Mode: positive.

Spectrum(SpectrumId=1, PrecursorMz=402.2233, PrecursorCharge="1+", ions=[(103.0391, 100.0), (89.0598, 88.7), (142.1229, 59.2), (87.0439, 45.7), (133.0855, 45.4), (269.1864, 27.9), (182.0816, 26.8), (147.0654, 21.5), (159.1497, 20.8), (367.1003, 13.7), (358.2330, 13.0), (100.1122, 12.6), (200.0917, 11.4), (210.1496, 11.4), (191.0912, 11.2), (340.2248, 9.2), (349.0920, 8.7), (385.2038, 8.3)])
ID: Tentative formulas, best first: C18H32N3O7+, score 0.34. Neutral losses: CO2 to 358.2330. Small ions: 159.1497 C8H19N2O+, 142.1229 C8H16NO+, 103.0391 C4H7O3+, 100.1122 C6H14N+, 89.0598 C4H9O2+, 87.0439 C4H7O2+. Often a marker: 89.0598 (polyethylene glycol unit); isomers are possible. RT = 211 s

Spectrum(SpectrumId=2, PrecursorMz=416.2855, PrecursorCharge="1+", ions=[(89.0598, 100.0, "C4H9O2+"), (133.0860, 81.8, "C6H13O3+"), (371.2280, 56.0, "C16H35O9+ (C2H7N lost)"), (177.1124, 29.6, "C8H17O4+"), (416.2882, 10.4, "C18H42NO9+ precursor"), (283.1751, 6.1, "C12H27O7+"), (327.2014, 6.0, "C14H31O8+ (C4H11NO lost)"), (221.1386, 4.0), (87.0443, 3.9), (381.1173, 3.2), (239.1496, 3.0), (107.0706, 2.8), (131.0705, 2.7), (363.1064, 1.3), (363.1451, 1.2), (163.0754, 1.2), (317.0993, 1.1)])
ID: C18H42NO9+; most likely C18H38O9 as [M+NH4]+. No structure assigned. Estimated probability 0.84. RT = 210 s.
Chance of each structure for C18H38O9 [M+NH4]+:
- 3,6,9,12,15,18,21,24-octaoxahexacosan-1-ol, CCOCCOCCOCCOCCOCCOCCOCCOCCO (41%)
- none of these (59%)

Spectrum(SpectrumId=3, PrecursorMz=325.1392, PrecursorCharge="1+", ions=[(191.0817, 100.0, "C10H11N2O2+ from *n1c(=O)c(=O)[nH]c2cc(C)c(C)cc21"), (307.1288, 41.8, "C15H19N2O5+ (H2O lost)"), (325.1369, 25.1, "C15H21N2O6+ precursor"), (81.0337, 10.4, "C5H5O+"), (99.0441, 7.7, "C5H7O2+"), (175.0875, 5.2, "C10H11N2O+"), (275.1032, 4.7, "C14H15N2O4+ (CH6O2 lost)"), (289.1176, 3.5), (173.0713, 3.1), (233.0916, 3.0), (117.0547, 2.6), (293.1118, 2.5), (261.1146, 2.4), (152.0708, 2.3), (247.0981, 2.2), (279.1242, 2.0), (177.0912, 1.9), (159.0809, 1.9)])
ID: [M+H]+ of C15H20N2O6, probably Quinoxalinedione + 2Methyl +, Cc1cc2[nH]c(=O)c(=O)n(CC(O)C(O)C(O)CO)c2cc1C. Estimated probability 0.82. RT = 221 s.
Chance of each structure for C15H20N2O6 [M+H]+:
- Quinoxalinedione + 2Methyl +, Cc1cc2[nH]c(=O)c(=O)n(CC(O)C(O)C(O)CO)c2cc1C (82%)
- none of these (18%)

Spectrum(SpectrumId=4, PrecursorMz=282.1909, PrecursorCharge="1+", ions=[(196.1334, 100.0, "C11H18NO2+ (CH10O4 lost)"), (264.0907, 77.3), (89.0599, 61.7, "C4H9O2+"), (114.0915, 50.2), (155.0702, 48.6, "C8H11O3+"), (264.1944, 36.3), (264.1229, 35.6), (150.1277, 31.6, "C10H16N+"), (236.0950, 30.5), (133.0861, 28.3, "C6H13O3+"), (214.1439, 27.0, "C11H20NO3+ (CH8O3 lost)"), (178.1222, 24.7, "C11H16NO+"), (85.0650, 24.0, "C5H9O+"), (218.1033, 23.3), (154.1228, 23.2, "C9H16NO+"), (121.0509, 22.6), (180.0338, 20.6), (177.1121, 19.6, "C8H17O4+")])
ID: Ion formula probably C12H28NO6+. A better scan would help confirm this. Estimated probability 0.83. RT = 210 s

Spectrum(SpectrumId=5, PrecursorMz=239.0889, PrecursorCharge="1+", ions=[(239.0891, 100.0, "C10H16NaO5+ precursor"), (193.0844, 37.6, "C9H14NaO3+ (CH2O2 lost)"), (221.0798, 18.7), (179.0699, 14.9, "C10H11O3+ (H5NaO2 lost)"), (179.1061, 14.3), (119.0858, 12.9, "C9H11+"), (109.0648, 12.3, "C7H9O+"), (181.0849, 12.2), (147.0800, 11.6, "C10H11O+ (H5NaO4 lost)"), (105.0699, 11.5, "C8H9+"), (221.1177, 11.5), (175.0756, 11.1), (151.0754, 10.8, "C9H11O2+ (CH5NaO3 lost)"), (203.1064, 10.6), (133.1011, 9.9), (123.0802, 9.6, "C8H11O+"), (89.0598, 8.3, "C4H9O2+"), (161.0596, 7.9, "C10H9O2+ (H7NaO3 lost)")])
ID: Ion formula probably C10H16NaO5+. Estimated probability 0.80. RT = 224 s

Spectrum(SpectrumId=6, PrecursorMz=311.1694, PrecursorCharge="1+", ions=[(117.0547, 100.0, "C5H9O3+"), (89.0598, 25.7, "C4H9O2+"), (133.0859, 13.1, "C6H13O3+"), (161.0810, 5.7, "C7H13O4+"), (219.1010, 5.2), (87.0442, 5.1, "C4H7O2+"), (293.1000, 4.6), (265.1056, 4.5), (247.0966, 3.9), (275.0907, 2.9), (201.0909, 2.8), (189.0912, 2.8), (177.1124, 2.7), (229.1227, 2.6), (191.1069, 2.6), (131.0859, 2.6), (294.1331, 2.5), (161.0948, 1.7)])
ID: Tentatively COC(=O)COCCOCCOCCOCCOCCO or a related isomer (C13H26O8, [M+H]+). Estimated probability 0.51. RT = 223 s.
Chance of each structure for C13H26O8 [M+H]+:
- COC(=O)COCCOCCOCCOCCOCCO (21%)
- none of these (79%)

Spectrum(SpectrumId=7, PrecursorMz=328.2327, PrecursorCharge="1+", ions=[(117.0547, 100.0, "C5H9O3+"), (89.0598, 28.0, "C4H9O2+"), (133.0861, 16.7, "C6H13O3+"), (87.0442, 16.0, "C4H7O2+"), (311.1699, 12.9), (219.1223, 9.4), (161.0817, 6.0, "C7H13O4+"), (131.0702, 5.4, "C6H11O3+"), (177.1124, 4.8, "C8H17O4+"), (250.1299, 4.8), (103.0389, 3.7), (310.1260, 2.7), (310.0941, 2.1), (237.1327, 1.9), (310.1552, 1.7), (250.1071, 1.6), (219.1043, 1.5), (264.0878, 1.5)])
ID: Ion formula probably C14H34NO7+. Estimated probability 0.54. RT = 218 s

Spectrum(SpectrumId=8, PrecursorMz=199.0964, PrecursorCharge="1+", ions=[(125.0026, 100.0), (139.0755, 49.9, "C8H11O2+ (C2H4O2 lost)"), (135.0805, 44.2, "C9H11O+ (CH2O2 + H2O lost)"), (97.0649, 40.6, "C6H9O+"), (111.0442, 40.6, "C6H7O2+ (C4H8O2 lost)"), (158.0031, 39.9), (106.9920, 37.8), (181.0861, 37.7, "C10H13O3+ (H2O lost)"), (163.0756, 37.7, "C10H11O2+ (2 H2O lost)"), (176.0135, 28.5), (153.0913, 26.9, "C9H13O2+ (CH2O2 lost)"), (93.0700, 26.3, "C7H9+"), (121.0648, 25.2, "C8H9O+ (C2H6O3 lost)"), (109.0649, 25.2, "C7H9O+ (C3H6O3 lost)"), (97.0076, 22.8), (111.0806, 22.1, "C7H11O+ (C3H4O3 lost)"), (107.0857, 20.1, "C8H11+ (C2H4O4 lost)"), (199.0966, 19.1, "C10H15O4+ precursor")])
ID: The ion is C10H15O4+. Estimated probability 0.99. RT = 208 s

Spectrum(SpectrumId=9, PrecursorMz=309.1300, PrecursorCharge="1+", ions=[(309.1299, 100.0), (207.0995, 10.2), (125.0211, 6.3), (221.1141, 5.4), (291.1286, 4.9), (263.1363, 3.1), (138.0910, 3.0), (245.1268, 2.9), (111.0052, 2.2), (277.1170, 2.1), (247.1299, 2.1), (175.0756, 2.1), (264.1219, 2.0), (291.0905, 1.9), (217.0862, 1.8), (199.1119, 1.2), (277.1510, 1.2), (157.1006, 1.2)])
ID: No annotation. RT = 211 s

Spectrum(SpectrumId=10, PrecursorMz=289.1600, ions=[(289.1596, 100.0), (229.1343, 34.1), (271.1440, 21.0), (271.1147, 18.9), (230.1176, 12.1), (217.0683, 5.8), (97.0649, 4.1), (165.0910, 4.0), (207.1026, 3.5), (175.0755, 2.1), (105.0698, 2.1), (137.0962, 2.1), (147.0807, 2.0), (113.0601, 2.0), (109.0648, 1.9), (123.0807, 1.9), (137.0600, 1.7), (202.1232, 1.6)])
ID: Small ions: 137.0962 C9H13O+, 123.0807 C8H11O+, 113.0601 C6H9O2+, 109.0648 C7H9O+, 105.0698 C8H9+, 97.0649 C6H9O+. RT = 224 s

Spectrum(SpectrumId=11, PrecursorMz=296.1500, ions=[(103.0391, 100.0, "C4H7O3+"), (224.0919, 67.4, "C11H14NO4+ (C4H8O lost)"), (296.1510, 61.9, "C15H22NO5+ precursor"), (236.0915, 49.3, "C12H14NO4+ (C3H8O lost)"), (89.0598, 42.7, "C4H9O2+"), (178.0864, 42.7, "C10H12NO2+"), (87.0443, 35.7, "C4H7O2+"), (131.0705, 27.1, "C6H11O3+"), (203.0591, 26.1), (278.1393, 25.0, "C15H20NO4+ (H2O lost)"), (279.1450, 23.0), (175.0965, 21.2, "C8H15O4+"), (269.1592, 17.0), (133.0860, 15.9, "C6H13O3+"), (273.0646, 15.4), (278.1027, 14.0), (191.0918, 13.7, "C8H15O5+"), (221.0703, 11.8)])
ID: The ion is C15H22NO5+. A better scan would help confirm this. Estimated probability 0.92. RT = 216 s

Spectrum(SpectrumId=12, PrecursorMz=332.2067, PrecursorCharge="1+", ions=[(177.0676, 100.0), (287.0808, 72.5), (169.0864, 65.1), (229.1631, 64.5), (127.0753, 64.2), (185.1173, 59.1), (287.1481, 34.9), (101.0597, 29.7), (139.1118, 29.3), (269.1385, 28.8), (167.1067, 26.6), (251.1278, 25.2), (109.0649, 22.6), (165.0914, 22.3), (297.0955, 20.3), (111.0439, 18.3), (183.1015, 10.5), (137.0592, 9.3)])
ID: Neutral losses: C2H7N to 287.1481. Small ions: 139.1118 C9H15O+, 109.0649 C7H9O+, 101.0597 C5H9O2+. RT = 210 s

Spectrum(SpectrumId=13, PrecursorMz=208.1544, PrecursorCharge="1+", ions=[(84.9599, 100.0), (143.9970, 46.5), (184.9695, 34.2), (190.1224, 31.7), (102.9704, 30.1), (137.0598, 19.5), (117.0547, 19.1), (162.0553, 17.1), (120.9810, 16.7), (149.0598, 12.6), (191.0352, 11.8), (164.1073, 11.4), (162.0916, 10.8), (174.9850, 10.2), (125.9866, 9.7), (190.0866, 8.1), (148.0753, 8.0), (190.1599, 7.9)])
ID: Ion formula probably C9H22NO4+. The call may need more than this one scan. Some main peaks are unassigned, so the spectrum may be mixed. RT = 220 s

Spectrum(SpectrumId=14, PrecursorMz=448.2754, PrecursorCharge="1+", ions=[(87.0442, 100.0, "C4H7O2+"), (89.0598, 19.9, "C4H9O2+"), (131.0703, 15.9, "C6H11O3+"), (113.0597, 14.7, "C6H9O2+"), (133.0860, 10.6, "C6H13O3+"), (175.0967, 5.3, "C8H15O4+"), (219.1231, 5.2, "C10H19O5+"), (95.0492, 4.5, "C6H7O+"), (395.2273, 4.2, "C18H35O9+ (2 H2O + NH3 lost)"), (157.0863, 3.4), (177.1122, 3.3), (201.1122, 2.6), (117.0910, 2.5), (97.0648, 1.5), (139.0754, 1.3)])
ID: Ion formula probably C18H42NO11+. Estimated probability 0.66. RT = 213 s

Spectrum(SpectrumId=15, PrecursorMz=328.1965, PrecursorCharge="1+", ions=[(117.0547, 100.0, "C5H9O3+"), (89.0598, 29.4, "C4H9O2+ from *CCOCCO"), (133.0861, 15.1, "C6H13O3+ from *CCOCCOCCO"), (311.1699, 14.3, "C13H27O8+ (NH3 lost)"), (161.0810, 6.9, "C7H13O4+"), (177.1125, 5.9, "C8H17O4+ from *CCOCCOCCOCCO"), (87.0443, 3.3), (328.1948, 2.8, "C13H30NO8+ precursor"), (103.0390, 2.1), (131.0704, 1.7), (310.1299, 1.6), (103.0755, 1.5), (296.1138, 1.2), (267.1444, 1.0)])
ID: [M+NH4]+ of C13H26O8, probably COC(=O)COCCOCCOCCOCCOCCO. Estimated probability 0.73. RT = 220 s.
Chance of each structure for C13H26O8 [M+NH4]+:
- COC(=O)COCCOCCOCCOCCOCCO (73%)
- none of these (27%)

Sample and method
Sample origin: Pseudo-nitzschia delicatissima
Mass spectrometer: Q-Exactive
Preparation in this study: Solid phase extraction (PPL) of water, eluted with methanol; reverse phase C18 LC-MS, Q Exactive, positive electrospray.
Material: culture dissolved organic matter
Extract: filtered (DOM)
Title: Pseudonitzschia Metabolomes
Repository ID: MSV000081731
